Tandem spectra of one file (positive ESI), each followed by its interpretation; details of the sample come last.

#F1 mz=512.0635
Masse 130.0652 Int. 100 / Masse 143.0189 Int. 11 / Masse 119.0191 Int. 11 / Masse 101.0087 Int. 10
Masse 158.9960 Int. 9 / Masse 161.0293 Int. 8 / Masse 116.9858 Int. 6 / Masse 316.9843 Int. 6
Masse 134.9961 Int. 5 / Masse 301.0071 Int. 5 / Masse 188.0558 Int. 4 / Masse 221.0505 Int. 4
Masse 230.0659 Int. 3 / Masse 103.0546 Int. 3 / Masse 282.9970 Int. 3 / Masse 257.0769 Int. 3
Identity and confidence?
Small ions: 130.0652 C9H8N+. Formula: undetermined. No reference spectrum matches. It comes off at 7.4 min.

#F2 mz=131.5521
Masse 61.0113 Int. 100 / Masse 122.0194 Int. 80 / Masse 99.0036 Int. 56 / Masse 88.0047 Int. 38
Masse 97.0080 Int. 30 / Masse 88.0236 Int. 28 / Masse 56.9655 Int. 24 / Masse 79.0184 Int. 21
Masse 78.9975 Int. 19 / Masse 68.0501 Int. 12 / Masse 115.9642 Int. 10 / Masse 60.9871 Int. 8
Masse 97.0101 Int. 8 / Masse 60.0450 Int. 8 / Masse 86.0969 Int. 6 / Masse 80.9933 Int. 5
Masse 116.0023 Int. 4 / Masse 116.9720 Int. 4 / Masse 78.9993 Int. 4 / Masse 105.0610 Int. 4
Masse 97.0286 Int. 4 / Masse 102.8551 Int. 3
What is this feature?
Formula: undetermined. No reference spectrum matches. It comes off at 6.6 min.

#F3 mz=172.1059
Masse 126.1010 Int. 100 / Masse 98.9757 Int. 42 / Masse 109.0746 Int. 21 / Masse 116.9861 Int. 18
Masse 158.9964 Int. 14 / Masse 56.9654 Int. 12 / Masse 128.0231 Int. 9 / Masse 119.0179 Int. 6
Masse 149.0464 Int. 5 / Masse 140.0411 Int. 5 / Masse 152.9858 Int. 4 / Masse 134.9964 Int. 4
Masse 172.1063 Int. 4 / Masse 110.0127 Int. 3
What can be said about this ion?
Precursor loses CH2O2 to 126.1010. Formula: undetermined. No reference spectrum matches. It comes off at 5.9 min.

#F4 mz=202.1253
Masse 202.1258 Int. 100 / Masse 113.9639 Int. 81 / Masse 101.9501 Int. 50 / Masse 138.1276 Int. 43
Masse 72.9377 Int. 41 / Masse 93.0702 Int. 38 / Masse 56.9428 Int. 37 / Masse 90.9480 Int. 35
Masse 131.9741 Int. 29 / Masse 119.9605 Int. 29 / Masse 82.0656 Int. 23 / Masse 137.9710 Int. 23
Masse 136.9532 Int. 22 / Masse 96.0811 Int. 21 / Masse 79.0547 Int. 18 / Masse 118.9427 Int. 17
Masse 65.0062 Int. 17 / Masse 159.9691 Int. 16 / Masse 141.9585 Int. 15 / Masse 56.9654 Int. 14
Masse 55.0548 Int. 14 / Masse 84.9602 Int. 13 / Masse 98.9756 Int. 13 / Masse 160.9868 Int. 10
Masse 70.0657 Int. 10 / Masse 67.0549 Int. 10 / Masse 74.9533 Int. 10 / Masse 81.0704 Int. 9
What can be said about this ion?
Composition C10H20NOS+; not identified further. A better scan would help confirm this. Some main peaks are unassigned, so the spectrum may be mixed. It comes off at 5.9 min.

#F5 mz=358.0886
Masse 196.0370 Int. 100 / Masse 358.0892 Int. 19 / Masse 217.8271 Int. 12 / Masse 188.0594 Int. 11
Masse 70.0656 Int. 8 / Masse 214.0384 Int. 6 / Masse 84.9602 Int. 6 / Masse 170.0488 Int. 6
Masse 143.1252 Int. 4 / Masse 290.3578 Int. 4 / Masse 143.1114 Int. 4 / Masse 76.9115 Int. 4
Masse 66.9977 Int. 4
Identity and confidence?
Precursor loses C6H10O5 to 196.0370. Small ions: 70.0656 C4H8N+. Formula: undetermined. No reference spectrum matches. It comes off at 6.2 min.

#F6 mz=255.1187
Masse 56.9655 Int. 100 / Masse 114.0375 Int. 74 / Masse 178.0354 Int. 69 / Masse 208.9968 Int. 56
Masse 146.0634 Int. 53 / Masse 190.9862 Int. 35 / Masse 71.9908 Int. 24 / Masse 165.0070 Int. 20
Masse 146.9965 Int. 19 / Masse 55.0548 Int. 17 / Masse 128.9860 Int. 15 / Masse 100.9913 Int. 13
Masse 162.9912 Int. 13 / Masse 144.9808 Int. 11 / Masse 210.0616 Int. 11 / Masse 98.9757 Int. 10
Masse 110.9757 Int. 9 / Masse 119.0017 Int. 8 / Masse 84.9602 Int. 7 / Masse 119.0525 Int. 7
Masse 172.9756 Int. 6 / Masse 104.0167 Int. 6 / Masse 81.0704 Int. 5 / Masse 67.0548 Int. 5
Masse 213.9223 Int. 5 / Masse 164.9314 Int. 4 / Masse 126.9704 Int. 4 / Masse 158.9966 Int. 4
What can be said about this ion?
Precursor loses C2H7N to 210.0616. Small ions: 67.0548 C5H7+, 55.0548 C4H7+. Formula: undetermined. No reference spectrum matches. It comes off at 8.2 min.

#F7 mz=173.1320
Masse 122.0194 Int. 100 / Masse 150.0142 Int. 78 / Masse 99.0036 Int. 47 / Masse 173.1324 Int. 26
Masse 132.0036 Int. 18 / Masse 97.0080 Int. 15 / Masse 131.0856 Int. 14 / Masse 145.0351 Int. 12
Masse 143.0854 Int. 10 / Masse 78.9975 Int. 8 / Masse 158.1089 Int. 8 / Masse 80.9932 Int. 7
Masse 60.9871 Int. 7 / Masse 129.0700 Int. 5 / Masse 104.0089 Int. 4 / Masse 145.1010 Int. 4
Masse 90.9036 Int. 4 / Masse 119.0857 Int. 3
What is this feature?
Ion formula probably C13H17+. The call may need more than this one scan. Some main peaks are unassigned, so the spectrum may be mixed. It comes off at 13.4 min.

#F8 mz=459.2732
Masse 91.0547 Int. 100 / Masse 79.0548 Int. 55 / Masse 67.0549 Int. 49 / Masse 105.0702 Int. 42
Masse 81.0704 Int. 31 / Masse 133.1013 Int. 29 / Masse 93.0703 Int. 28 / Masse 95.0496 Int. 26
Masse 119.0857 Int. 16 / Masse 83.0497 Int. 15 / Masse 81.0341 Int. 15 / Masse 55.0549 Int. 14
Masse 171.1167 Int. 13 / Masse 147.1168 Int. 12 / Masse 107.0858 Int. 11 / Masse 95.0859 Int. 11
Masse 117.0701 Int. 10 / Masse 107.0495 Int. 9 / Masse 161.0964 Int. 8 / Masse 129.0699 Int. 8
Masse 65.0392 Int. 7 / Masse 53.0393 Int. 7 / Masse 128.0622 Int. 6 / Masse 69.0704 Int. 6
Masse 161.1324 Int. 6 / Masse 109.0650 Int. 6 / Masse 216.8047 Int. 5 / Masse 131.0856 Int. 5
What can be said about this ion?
Ion formula probably C27H39O6+. (p = 0.80). It comes off at 13.1 min.
Peak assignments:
  m/z 53.0393 C4H5+
  m/z 55.0549 C4H7+
  m/z 65.0392 C5H5+
  m/z 67.0549 C5H7+
  m/z 69.0704 C5H9+
  m/z 79.0548 C6H7+
  m/z 81.0341 C5H5O+
  m/z 81.0704 C6H9+
  m/z 83.0497 C5H7O+
  m/z 91.0547 C7H7+
  m/z 93.0703 C7H9+
  m/z 95.0496 C6H7O+
  m/z 95.0859 C7H11+
  m/z 105.0702 C8H9+
  m/z 107.0495 C7H7O+
  m/z 107.0858 C8H11+
  m/z 109.0650 C7H9O+
  m/z 117.0701 C9H9+
  m/z 119.0857 C9H11+
  m/z 129.0699 C10H9+
  m/z 131.0856 C10H11+
  m/z 133.1013 C10H13+
  m/z 147.1168 C11H15+
  m/z 161.0964 C11H13O+
  m/z 161.1324 C12H17+
  m/z 171.1167 C13H15+

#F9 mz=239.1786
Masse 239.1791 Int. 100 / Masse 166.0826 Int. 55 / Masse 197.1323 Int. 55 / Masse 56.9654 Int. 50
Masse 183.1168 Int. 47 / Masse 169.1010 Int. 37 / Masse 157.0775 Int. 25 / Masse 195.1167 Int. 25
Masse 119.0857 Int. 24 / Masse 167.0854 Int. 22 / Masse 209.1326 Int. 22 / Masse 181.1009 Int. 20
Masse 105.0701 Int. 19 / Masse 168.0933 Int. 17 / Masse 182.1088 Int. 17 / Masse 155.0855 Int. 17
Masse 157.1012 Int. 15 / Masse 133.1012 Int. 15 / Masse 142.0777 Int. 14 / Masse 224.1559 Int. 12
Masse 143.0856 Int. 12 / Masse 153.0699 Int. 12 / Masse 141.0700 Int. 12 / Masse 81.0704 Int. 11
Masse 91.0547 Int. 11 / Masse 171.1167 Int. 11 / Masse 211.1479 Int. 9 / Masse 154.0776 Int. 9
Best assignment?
Composition C18H23+; not identified further. Another ion of the same compound would help confirm this. (p = 0.91). It comes off at 13.4 min.
Peak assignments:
  m/z 81.0704 C6H9+
  m/z 91.0547 C7H7+
  m/z 105.0701 C8H9+
  m/z 119.0857 C9H11+
  m/z 133.1012 C10H13+
  m/z 141.0700 C11H9+ loss of C7H14
  m/z 142.0777 C11H10+•
  m/z 143.0856 C11H11+ loss of C7H12
  m/z 153.0699 C12H9+ loss of C6H14
  m/z 154.0776 C12H10+•
  m/z 155.0855 C12H11+ loss of C6H12
  m/z 157.1012 C12H13+ loss of C6H10
  m/z 168.0933 C13H12+•
  m/z 169.1010 C13H13+ loss of C5H10
  m/z 171.1167 C13H15+ loss of C5H8
  m/z 181.1009 C14H13+ loss of C4H10
  m/z 182.1088 C14H14+•
  m/z 183.1168 C14H15+ loss of C4H8
  m/z 195.1167 C15H15+ loss of C3H8
  m/z 197.1323 C15H17+ loss of C3H6
  m/z 209.1326 C16H17+ loss of C2H6
  m/z 211.1479 C16H19+ loss of C2H4
  m/z 224.1559 C17H20+•
  m/z 239.1791 precursor

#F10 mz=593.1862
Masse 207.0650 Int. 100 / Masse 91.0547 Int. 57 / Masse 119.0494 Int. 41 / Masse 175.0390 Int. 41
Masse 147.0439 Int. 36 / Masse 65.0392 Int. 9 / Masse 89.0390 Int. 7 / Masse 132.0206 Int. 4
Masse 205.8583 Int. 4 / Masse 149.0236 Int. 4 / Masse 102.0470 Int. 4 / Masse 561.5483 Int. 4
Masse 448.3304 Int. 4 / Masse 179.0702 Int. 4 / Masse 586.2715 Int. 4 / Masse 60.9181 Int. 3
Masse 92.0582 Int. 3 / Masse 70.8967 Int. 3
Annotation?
Likely Disinapoyl Hexoside, COc1cc(C=CC(=O)OC2OC(CO)C(O)C(O)C2OC(=O)C=Cc2cc(OC)c(O)c(OC)c2)cc(OC)c1O or a close isomer (C28H32O14, [M+H]+). Likely class: Cinnamic acids and derivatives. (p = 0.80). It comes off at 9.2 min.
Ranked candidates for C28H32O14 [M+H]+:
  Disinapoyl Hexoside, COc1cc(C=CC(=O)OC2OC(CO)C(O)C(O)C2OC(=O)C=Cc2cc(OC)c(O)c(OC)c2)cc(OC)c1O, p=27%
  COc1cc(C=CC(=O)OC2OC(CO)C(O)C(OC(=O)C=Cc3cc(OC)c(O)c(OC)c3)C2O)cc(OC)c1O, p=9%
  COc1cc(C=CC(=O)OCC2OC(OC(=O)C=Cc3cc(OC)c(O)c(OC)c3)C(O)C(O)C2O)cc(OC)c1O, p=7%
  COc1cc(C=CC(=O)C(O)(C(=O)C=Cc2cc(OC)c(O)c(OC)c2)C(O)C(O)C(O)C(O)C=O)cc(OC)c1O, p=3%
  something else, p=54%
Peak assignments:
  m/z 65.0392 C5H5+
  m/z 89.0390 C7H5+
  m/z 91.0547 C7H7+
  m/z 119.0494 C8H7O+
  m/z 147.0439 C9H7O2+
  m/z 175.0390 C10H7O3+
  m/z 207.0650 C11H11O4+

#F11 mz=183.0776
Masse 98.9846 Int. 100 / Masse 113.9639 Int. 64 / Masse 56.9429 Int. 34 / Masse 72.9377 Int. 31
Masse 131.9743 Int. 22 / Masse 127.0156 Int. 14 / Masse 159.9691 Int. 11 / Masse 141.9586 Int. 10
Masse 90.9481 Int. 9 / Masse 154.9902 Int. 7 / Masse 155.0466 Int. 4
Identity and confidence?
Composition C11H12NaO+; not identified further. Another ion of the same compound would help confirm this. Some main peaks are unassigned, so the spectrum may be mixed. It comes off at 10.0 min.

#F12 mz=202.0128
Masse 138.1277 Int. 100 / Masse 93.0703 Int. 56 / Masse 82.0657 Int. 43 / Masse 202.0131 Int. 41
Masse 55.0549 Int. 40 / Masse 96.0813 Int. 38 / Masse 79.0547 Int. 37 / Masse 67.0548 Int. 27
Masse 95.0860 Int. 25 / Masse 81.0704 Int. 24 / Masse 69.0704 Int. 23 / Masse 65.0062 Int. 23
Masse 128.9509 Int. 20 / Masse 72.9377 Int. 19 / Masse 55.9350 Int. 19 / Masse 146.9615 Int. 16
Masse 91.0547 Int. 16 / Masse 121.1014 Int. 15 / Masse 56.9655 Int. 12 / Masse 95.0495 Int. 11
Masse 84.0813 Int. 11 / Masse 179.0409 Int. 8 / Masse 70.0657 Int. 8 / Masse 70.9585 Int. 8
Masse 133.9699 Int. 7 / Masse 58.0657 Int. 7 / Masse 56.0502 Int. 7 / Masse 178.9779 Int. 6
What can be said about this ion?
Formula: undetermined. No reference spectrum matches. It comes off at 9.3 min.

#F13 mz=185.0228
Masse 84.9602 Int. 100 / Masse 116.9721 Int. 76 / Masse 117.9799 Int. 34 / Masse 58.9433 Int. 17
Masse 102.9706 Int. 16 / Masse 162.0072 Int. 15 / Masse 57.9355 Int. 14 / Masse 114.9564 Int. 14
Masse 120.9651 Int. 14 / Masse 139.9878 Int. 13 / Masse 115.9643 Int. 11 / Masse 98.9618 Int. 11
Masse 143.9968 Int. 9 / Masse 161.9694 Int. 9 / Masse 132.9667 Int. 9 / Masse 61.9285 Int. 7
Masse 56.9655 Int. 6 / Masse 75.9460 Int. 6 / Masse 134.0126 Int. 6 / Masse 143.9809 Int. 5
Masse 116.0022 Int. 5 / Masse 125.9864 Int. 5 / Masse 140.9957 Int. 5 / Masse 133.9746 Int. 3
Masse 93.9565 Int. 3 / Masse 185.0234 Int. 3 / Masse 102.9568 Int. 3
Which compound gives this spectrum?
Reads as inorganic or metal-containing ion. (p = 0.80). It comes off at 14.3 min.

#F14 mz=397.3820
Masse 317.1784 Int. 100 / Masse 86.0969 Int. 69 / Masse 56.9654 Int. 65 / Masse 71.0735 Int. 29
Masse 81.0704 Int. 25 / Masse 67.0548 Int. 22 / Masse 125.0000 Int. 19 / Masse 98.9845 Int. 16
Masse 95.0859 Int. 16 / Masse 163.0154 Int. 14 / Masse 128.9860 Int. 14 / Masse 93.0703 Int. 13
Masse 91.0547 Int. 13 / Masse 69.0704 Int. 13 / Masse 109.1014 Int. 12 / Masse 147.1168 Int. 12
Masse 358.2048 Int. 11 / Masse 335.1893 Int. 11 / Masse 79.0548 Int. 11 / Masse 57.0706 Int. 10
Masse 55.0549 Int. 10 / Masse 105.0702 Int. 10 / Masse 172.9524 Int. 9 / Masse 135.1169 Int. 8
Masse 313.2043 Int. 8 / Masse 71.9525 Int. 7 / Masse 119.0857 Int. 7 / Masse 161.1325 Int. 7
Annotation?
Small ions: 161.1325 C12H17+, 147.1168 C11H15+, 135.1169 C10H15+, 119.0857 C9H11+, 109.1014 C8H13+, 105.0702 C8H9+, 95.0859 C7H11+, 93.0703 C7H9+, 91.0547 C7H7+, 86.0969 C5H12N+, 81.0704 C6H9+, 79.0548 C6H7+, 69.0704 C5H9+, 67.0548 C5H7+, 57.0706 C4H9+, 55.0549 C4H7+. Formula: undetermined. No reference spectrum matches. It comes off at 14.3 min.

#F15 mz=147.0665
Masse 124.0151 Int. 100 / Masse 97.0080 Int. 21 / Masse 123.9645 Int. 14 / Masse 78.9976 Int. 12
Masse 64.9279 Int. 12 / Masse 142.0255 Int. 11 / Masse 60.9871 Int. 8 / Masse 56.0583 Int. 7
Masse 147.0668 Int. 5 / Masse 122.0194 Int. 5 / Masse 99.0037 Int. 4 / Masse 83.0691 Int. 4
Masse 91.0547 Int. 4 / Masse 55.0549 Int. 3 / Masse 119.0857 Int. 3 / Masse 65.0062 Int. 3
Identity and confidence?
Ion formula probably C6H12NOS+. What was isolated is the M+1 isotope of that ion. It comes off at 8.0 min.

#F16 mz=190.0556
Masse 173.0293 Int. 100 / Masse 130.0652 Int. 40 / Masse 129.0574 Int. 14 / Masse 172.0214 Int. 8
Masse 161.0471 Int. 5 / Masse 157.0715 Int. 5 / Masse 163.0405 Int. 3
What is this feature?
Precursor loses NH3 to 173.0293. Small ions: 130.0652 C9H8N+. Formula: undetermined. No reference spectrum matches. It comes off at 7.5 min.

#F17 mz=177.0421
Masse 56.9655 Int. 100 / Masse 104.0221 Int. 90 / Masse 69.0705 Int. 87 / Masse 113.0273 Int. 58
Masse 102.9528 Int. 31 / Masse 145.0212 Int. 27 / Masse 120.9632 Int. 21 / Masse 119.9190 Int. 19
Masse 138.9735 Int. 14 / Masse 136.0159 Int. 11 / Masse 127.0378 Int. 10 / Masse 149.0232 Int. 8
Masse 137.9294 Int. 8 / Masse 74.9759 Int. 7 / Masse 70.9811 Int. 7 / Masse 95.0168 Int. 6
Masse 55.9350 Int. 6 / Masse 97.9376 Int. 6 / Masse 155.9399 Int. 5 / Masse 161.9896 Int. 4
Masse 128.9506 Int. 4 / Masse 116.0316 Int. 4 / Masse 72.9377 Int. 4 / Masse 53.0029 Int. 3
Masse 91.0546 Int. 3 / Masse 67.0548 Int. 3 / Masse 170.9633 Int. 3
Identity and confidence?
Precursor loses CH2O2 + H2O to 113.0273. Small ions: 69.0705 C5H9+. Formula: undetermined. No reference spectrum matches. It comes off at 10.1 min.

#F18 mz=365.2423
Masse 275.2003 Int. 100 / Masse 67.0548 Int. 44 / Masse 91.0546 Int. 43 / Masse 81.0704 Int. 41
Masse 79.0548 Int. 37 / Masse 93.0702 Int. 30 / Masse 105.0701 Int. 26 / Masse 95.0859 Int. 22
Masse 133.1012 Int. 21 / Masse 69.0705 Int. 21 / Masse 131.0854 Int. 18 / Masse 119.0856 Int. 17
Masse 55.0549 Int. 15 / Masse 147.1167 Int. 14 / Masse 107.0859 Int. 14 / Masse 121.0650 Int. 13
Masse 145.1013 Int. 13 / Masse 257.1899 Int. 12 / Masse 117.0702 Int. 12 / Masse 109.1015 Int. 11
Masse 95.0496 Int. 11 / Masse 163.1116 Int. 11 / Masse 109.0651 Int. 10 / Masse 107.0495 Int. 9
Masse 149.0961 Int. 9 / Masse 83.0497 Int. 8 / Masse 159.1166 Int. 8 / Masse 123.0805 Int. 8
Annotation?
Ion formula probably C20H33N2O4+. (p = 0.81). It comes off at 13.6 min.
Peak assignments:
  m/z 55.0549 C4H7+
  m/z 67.0548 C5H7+
  m/z 69.0705 C5H9+
  m/z 79.0548 C6H7+
  m/z 81.0704 C6H9+
  m/z 83.0497 C5H7O+
  m/z 91.0546 C7H7+
  m/z 93.0702 C7H9+
  m/z 95.0496 C6H7O+
  m/z 95.0859 C7H11+
  m/z 105.0701 C8H9+
  m/z 107.0495 C7H7O+
  m/z 107.0859 C8H11+
  m/z 109.0651 C7H9O+
  m/z 109.1015 C8H13+
  m/z 117.0702 C9H9+
  m/z 119.0856 C9H11+
  m/z 121.0650 C8H9O+
  m/z 123.0805 C8H11O+
  m/z 131.0854 C10H11+
  m/z 133.1012 C10H13+
  m/z 145.1013 C11H13+
  m/z 147.1167 C11H15+
  m/z 149.0961 C10H13O+
  m/z 159.1166 C12H15+
  m/z 163.1116 C11H15O+
  m/z 257.1899 C18H25O+

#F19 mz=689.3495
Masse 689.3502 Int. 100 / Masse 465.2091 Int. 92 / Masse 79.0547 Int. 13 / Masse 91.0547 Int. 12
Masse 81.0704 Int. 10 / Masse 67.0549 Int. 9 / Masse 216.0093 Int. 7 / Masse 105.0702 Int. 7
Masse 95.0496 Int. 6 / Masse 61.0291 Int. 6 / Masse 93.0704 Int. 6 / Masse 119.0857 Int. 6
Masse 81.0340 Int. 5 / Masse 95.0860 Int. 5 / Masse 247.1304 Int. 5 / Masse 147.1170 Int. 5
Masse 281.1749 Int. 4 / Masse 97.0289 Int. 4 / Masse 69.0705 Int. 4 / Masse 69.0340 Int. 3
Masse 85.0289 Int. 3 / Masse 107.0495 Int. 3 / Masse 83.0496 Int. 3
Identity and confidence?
C35H54NaO12+; most likely C35H54O12 as [M+Na]+. No structure assigned. (p = 0.78). It comes off at 14.1 min.
Peak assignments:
  m/z 61.0291 C2H5O2+
  m/z 67.0549 C5H7+
  m/z 79.0547 C6H7+
  m/z 81.0340 C5H5O+
  m/z 81.0704 C6H9+
  m/z 91.0547 C7H7+
  m/z 93.0704 C7H9+
  m/z 95.0496 C6H7O+
  m/z 95.0860 C7H11+
  m/z 97.0289 C5H5O2+
  m/z 105.0702 C8H9+
  m/z 119.0857 C9H11+
  m/z 147.1170 C11H15+
  m/z 247.1304 C13H20NaO3+
  m/z 281.1749 C16H25O4+
  m/z 465.2091 C22H34NaO9+
  m/z 689.3502 precursor

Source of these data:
Organism or sample type: Arabidopsis thaliana
MS platform: Q Exactive
Preparation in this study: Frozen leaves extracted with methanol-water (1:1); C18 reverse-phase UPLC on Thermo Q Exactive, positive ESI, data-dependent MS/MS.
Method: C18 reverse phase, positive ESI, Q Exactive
Treatment: wounding
Material: leaves
Genotype: sulfotransferase 2a mutant
Time: 1 h after wounding
Setting: far-red enriched light
Extract: methanol-water (1:1)
Project: Athaliana WT mutant 0-6h positive mode
Repository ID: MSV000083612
